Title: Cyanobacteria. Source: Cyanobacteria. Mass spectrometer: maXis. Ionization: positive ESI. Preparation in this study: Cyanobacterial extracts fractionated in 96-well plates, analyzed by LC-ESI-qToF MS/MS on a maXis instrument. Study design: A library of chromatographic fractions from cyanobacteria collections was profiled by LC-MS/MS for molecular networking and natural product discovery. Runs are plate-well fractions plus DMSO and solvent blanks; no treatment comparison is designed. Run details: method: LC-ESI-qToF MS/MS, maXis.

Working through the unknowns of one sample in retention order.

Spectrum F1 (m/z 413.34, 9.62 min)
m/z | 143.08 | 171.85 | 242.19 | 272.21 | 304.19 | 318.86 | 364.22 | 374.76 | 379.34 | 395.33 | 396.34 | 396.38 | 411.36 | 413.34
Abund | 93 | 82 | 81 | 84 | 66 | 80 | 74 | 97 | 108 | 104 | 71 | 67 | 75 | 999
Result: Ion formula probably C28H45O2+.

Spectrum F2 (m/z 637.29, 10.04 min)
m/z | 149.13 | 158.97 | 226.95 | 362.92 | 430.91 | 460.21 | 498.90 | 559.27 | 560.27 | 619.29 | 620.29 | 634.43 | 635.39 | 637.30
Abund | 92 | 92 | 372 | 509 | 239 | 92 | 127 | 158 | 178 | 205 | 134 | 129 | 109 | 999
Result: Ion formula probably C34H46NaO10+. A better scan would help confirm this.

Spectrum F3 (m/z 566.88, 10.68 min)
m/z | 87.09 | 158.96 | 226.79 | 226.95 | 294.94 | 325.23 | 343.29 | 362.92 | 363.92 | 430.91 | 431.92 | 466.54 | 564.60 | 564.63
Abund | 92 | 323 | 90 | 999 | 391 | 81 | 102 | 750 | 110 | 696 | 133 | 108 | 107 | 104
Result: Likely inorganic or metal-containing ion. Confidence 0.80.

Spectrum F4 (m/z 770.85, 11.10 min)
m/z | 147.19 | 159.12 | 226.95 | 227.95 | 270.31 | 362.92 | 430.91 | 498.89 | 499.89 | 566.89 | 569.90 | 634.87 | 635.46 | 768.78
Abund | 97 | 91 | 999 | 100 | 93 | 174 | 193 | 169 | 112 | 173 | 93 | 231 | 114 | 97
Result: Likely salt cluster ion: C11H7O18F6Na10+. A better scan would help confirm this. Confidence 0.78.

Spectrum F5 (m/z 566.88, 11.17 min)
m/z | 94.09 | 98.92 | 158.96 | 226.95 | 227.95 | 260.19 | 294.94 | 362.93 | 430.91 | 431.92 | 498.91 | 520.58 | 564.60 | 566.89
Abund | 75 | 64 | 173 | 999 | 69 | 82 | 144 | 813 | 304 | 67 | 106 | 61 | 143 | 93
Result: Likely inorganic or metal-containing ion. Confidence 0.80.

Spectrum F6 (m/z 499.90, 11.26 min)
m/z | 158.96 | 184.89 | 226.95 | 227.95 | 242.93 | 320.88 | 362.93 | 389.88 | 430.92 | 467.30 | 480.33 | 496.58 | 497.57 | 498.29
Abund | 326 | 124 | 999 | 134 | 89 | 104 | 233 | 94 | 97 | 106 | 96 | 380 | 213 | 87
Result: Likely inorganic or metal-containing ion. Confidence 0.80.

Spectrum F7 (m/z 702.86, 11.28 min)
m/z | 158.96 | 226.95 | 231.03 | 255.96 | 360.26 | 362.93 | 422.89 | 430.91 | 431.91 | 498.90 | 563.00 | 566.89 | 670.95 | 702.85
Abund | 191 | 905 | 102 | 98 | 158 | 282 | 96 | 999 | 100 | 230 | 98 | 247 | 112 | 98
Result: Likely salt cluster ion: C10H6O16F6Na9+. A better scan would help confirm this. Confidence 0.81.

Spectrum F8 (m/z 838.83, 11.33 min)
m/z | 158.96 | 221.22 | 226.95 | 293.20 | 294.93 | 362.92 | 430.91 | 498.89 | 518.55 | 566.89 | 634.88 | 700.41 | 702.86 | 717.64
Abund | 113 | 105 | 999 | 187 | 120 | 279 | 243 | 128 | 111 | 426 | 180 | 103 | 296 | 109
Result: Likely salt cluster ion: C12H8O20F6Na11+. A better scan would help confirm this. Confidence 0.80.

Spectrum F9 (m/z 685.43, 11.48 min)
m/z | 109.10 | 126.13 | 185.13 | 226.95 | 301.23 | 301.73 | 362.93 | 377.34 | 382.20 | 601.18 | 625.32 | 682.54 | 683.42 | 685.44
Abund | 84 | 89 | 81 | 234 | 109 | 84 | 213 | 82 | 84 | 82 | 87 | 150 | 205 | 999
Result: Ion formula probably C42H63NaO4P+. Another ion of the same compound would help confirm this.

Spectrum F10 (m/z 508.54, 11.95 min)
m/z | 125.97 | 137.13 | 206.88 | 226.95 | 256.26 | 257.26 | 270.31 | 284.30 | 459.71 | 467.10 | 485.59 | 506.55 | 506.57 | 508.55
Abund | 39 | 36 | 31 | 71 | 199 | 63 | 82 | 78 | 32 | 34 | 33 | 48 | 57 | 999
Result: Ion formula probably C34H70NO+. A better scan would help confirm this.

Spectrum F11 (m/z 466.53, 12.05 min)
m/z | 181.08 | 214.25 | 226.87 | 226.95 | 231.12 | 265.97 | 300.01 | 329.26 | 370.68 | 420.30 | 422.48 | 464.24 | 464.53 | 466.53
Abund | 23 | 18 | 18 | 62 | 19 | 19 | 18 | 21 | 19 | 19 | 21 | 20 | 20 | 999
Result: Ion formula probably C32H68N+. A better scan would help confirm this.
